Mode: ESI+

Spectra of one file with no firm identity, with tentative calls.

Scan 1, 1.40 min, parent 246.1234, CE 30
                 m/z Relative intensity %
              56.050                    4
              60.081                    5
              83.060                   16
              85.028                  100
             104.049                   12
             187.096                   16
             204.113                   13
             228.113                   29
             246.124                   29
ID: Losses from the precursor: H2O to 228.113, C2H2O to 204.113. Likely 4-Acetamidoantipyrine, CC(=O)Nc1c(C)n(C)n(-c2ccccc2)c1=O (C13H15N3O2, [M+H]+). Class: Azoles.
Possible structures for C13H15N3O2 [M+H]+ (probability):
- 0.83 4-Acetamidoantipyrine, CC(=O)Nc1c(C)n(C)n(-c2ccccc2)c1=O
- 0.17 something else

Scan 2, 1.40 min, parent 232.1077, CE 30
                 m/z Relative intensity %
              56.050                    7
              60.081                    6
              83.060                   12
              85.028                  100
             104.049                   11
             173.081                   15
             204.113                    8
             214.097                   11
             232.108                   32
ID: Losses from the precursor: H2O to 214.097. Peaks explained: 214.097 C12H12N3O+, 104.049 C7H6N+, 85.028 C4H5O2+, 83.060 C4H7N2+. Tentatively 4-Formylaminoantipyrine, Cc1c(NC=O)c(=O)n(-c2ccccc2)n1C (C12H13N3O2, [M+H]+). Class: Azoles.
Possible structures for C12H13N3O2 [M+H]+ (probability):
- 0.59 4-Formylaminoantipyrine, Cc1c(NC=O)c(=O)n(-c2ccccc2)n1C
- 0.41 something else

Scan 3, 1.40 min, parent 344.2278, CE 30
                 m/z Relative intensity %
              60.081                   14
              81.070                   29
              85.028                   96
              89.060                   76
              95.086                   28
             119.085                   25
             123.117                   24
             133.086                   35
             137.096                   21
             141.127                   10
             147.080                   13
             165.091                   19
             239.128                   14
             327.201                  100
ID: Losses from the precursor: NH3 to 327.201. Likely heptaethylene glycol, OCCOCCOCCOCCOCCOCCOCCO (C14H30O8, [M+NH4]+). Class: Organooxygen compounds.
Possible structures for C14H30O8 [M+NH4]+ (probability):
- 0.78 heptaethylene glycol, OCCOCCOCCOCCOCCOCCOCCO
- 0.22 something else

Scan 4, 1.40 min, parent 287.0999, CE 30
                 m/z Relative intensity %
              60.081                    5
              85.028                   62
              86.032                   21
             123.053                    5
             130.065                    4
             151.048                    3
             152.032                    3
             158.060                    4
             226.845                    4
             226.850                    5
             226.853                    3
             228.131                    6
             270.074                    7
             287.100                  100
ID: Losses from the precursor: NH3 to 270.074. Fragments: 270.074 C13H13NNaO4+, 158.060 C10H8NO+, 130.065 C9H8N+, 123.053 C4H8N2NaO+, 85.028 C4H5O2+, 60.081 C3H10N+. Likely Phenylacetylglutamine, NC(=O)CCC(NC(=O)Cc1ccccc1)C(=O)O (C13H16N2O4, [M+Na]+).
Possible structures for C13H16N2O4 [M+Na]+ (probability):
- 0.84 Phenylacetylglutamine, NC(=O)CCC(NC(=O)Cc1ccccc1)C(=O)O
- 0.16 something else

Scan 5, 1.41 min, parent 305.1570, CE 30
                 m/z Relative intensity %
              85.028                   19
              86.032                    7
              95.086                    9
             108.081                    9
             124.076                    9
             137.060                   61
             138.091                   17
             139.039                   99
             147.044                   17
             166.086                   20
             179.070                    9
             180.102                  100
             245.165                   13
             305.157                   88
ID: Composition C12H26NaO7+; not identified further. This ion alone may not settle the call.

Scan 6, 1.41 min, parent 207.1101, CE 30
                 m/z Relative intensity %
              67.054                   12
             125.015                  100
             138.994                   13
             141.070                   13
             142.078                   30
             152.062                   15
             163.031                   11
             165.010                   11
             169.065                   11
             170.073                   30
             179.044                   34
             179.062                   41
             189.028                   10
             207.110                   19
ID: Composition C9H16N2NaO2+; not identified further. This ion alone may not settle the call.

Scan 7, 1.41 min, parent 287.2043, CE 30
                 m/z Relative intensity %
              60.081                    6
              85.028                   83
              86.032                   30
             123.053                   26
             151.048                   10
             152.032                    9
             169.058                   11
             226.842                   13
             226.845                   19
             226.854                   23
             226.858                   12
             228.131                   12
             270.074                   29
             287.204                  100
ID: Losses from the precursor: C3H9N to 228.131. Composition C15H28NO4+; not identified further. What was isolated is the M+1 isotope of that ion.

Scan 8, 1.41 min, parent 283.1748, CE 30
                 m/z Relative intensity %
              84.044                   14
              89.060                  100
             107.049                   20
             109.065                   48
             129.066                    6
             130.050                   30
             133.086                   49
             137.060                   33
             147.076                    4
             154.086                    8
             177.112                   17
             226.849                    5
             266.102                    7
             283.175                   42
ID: Peaks explained: 133.086 C6H13O3+, 109.065 C7H9O+, 89.060 C4H9O2+. Tentatively Hexaethylene glycol, OCCOCCOCCOCCOCCOCCO (C12H26O7, [M+H]+).
Possible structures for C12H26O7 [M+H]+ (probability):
- 0.58 Hexaethylene glycol, OCCOCCOCCOCCOCCOCCO
- 0.42 something else

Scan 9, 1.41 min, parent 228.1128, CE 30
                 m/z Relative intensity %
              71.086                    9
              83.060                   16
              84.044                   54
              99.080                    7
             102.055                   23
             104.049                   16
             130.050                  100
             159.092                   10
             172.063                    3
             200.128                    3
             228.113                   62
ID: Composition C13H14N3O+; not identified further. This ion alone may not settle the call.

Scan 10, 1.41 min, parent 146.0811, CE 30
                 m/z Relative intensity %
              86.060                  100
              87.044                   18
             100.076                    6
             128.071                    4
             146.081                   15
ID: Losses from the precursor: C2H4O2 to 86.060. Likely 4-acetamidobutanoate, CC(=O)NCCCC(=O)O (C6H11NO3, [M+H]+).
Possible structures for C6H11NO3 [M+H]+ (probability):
- 0.75 4-acetamidobutanoate, CC(=O)NCCCC(=O)O
- 0.25 something else

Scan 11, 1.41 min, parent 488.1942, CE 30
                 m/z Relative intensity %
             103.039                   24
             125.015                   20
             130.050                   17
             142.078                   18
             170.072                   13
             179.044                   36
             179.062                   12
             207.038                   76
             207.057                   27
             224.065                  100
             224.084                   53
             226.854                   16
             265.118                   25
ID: By mass alone: 130.050 C5H8NO3+, 103.039 C4H7O3+.

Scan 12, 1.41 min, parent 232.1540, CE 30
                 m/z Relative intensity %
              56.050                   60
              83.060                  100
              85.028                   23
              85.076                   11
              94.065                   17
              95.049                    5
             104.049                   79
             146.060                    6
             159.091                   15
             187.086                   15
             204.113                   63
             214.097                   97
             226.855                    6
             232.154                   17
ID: Composition C11H22NO4+; not identified further. A better scan would help confirm this.

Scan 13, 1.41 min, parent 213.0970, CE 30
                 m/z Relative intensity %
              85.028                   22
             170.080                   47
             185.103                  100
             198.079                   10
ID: Losses from the precursor: CO to 185.103.

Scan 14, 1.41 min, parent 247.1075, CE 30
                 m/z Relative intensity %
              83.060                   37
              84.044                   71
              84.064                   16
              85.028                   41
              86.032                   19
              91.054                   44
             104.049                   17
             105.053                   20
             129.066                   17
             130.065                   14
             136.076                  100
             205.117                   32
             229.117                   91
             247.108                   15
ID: Composition C13H15N2O3+; not identified further. Class: Carboxylic acids and derivatives.
Possible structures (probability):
- 0.30 Phenylacetylglutamine, NC(=O)CCC(NC(=O)Cc1ccccc1)C(=O)O as [M+H-H2O]+
- 0.07 Antineoplaston A10, O=C1CCC(NC(=O)Cc2ccccc2)C(=O)N1 as [M+H]+
- 0.63 something else

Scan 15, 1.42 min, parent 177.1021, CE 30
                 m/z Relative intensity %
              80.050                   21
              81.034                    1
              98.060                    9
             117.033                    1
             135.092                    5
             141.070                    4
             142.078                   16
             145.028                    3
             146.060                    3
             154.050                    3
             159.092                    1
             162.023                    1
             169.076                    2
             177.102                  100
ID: Losses from the precursor: CH5N to 146.060, C2H2O to 135.092. Fragment formulas: 159.092 C10H11N2+, 146.060 C9H8NO+, 135.092 C8H11N2+, 117.033 C8H5O+, 98.060 C5H8NO+, 80.050 C5H6N+. Tentatively cotinine, CN1C(=O)CCC1c1cccnc1 (C10H12N2O, [M+H]+).
Possible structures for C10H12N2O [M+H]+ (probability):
- 0.53 cotinine, CN1C(=O)CCC1c1cccnc1
- 0.47 something else

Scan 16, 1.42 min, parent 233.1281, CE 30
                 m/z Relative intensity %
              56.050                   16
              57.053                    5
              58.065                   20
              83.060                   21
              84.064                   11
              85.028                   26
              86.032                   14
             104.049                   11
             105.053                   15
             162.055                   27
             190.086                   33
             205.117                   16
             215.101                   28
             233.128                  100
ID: Tentatively Horsfiline, COc1ccc2c(c1)C1(CCN(C)C1)C(=O)N2 or a related isomer (C13H16N2O2, [M+H]+).
Possible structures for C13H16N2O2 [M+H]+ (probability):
- 0.16 Horsfiline, COc1ccc2c(c1)C1(CCN(C)C1)C(=O)N2
- 0.03 5-methoxyspiro[1H-indole-3,4'-piperidine]-2-one, COc1ccc2c(c1)C1(CCNCC1)C(=O)N2
- 0.03 COc1ccc2c(c1)CC1CNCCN1C2=O
- 0.78 something else

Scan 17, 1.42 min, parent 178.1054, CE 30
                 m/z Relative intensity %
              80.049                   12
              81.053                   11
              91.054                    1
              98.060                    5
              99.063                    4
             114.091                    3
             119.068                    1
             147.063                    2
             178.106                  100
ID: Losses from the precursor: CH5N to 147.063. Composition C10H13N2O+; not identified further. What was isolated is the M+1 isotope of that ion.

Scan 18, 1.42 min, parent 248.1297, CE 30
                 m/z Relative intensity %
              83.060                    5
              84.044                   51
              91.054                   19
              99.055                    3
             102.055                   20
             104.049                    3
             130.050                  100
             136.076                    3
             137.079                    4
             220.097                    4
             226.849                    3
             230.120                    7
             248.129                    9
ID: By mass alone: 130.050 C5H8NO3+, 102.055 C4H8NO2+, 91.054 C7H7+, 84.044 C4H6NO+.

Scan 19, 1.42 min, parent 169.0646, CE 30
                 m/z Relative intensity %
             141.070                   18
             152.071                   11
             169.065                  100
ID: Losses from the precursor: CO to 141.070. Composition C12H9O+; not identified further. A better scan would help confirm this.

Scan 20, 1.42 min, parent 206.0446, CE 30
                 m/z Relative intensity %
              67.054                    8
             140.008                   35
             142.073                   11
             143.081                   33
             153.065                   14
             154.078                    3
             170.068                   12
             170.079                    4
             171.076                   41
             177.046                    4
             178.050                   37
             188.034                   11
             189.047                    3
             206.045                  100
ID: Losses from the precursor: H2O to 188.034, CO to 178.050, HCl to 170.068. By mass alone: 171.076 C7H11N2O3+.

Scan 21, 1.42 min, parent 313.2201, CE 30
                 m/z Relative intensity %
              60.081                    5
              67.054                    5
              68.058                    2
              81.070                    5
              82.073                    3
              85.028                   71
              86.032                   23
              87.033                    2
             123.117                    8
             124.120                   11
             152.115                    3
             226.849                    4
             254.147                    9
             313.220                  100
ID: Losses from the precursor: C3H9N to 254.147. Composition C17H30NO4+; not identified further. Class: Fatty Acyls. What was isolated is the M+1 isotope of that ion.

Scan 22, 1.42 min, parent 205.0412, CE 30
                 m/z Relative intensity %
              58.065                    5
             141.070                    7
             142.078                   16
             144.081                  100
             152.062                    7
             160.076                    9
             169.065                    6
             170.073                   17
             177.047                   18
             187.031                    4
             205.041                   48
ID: Losses from the precursor: CO to 177.047. Best ion formula, uncertain: C12H10ClO+. May be an in-source fragment.

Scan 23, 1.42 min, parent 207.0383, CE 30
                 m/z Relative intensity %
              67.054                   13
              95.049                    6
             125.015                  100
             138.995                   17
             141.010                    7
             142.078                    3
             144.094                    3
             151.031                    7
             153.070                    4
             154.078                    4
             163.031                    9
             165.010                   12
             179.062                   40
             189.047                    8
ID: No annotation.

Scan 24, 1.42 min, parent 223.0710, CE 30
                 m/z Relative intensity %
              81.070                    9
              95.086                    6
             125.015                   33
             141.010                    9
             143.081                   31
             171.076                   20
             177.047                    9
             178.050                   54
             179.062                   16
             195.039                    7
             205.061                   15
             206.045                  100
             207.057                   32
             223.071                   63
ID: Losses from the precursor: NH3 to 206.045, H2O to 205.061, CH3NO to 178.050. Composition C12H13ClNO+; not identified further. What was isolated is the M+1 isotope of that ion.

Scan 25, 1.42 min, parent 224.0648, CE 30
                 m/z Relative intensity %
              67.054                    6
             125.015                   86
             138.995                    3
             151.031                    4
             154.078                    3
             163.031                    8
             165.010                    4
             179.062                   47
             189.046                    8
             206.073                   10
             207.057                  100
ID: Best ion formula, uncertain: C12H13ClNO+. What was isolated is the M+2 isotope of that ion.

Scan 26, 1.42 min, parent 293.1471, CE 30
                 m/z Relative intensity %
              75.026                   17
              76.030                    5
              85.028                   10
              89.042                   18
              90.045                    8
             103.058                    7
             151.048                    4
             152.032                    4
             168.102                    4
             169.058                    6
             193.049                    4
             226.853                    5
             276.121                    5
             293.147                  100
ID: Losses from the precursor: NH3 to 276.121. Composition C13H22N2NaO4+; not identified further. This ion alone may not settle the call.

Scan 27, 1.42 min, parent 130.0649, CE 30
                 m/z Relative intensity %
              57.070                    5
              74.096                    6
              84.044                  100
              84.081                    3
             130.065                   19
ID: Composition C9H8N+; not identified further. May be an in-source fragment.

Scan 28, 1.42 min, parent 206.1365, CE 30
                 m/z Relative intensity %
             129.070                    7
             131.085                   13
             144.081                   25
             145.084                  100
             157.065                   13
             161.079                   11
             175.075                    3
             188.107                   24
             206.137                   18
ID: Losses from the precursor: C2H7N to 161.079. Composition C12H17N2O+; not identified further. What was isolated is the M+1 isotope of that ion.

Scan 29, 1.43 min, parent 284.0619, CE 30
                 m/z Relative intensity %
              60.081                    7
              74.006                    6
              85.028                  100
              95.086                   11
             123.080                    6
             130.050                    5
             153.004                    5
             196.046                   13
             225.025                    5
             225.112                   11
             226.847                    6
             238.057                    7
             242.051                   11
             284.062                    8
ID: Losses from the precursor: C2H2O to 242.051. By mass alone: 60.081 C3H10N+. Ranked ion formulas (unconfirmed): C9H18NO5S2+, score 0.22.
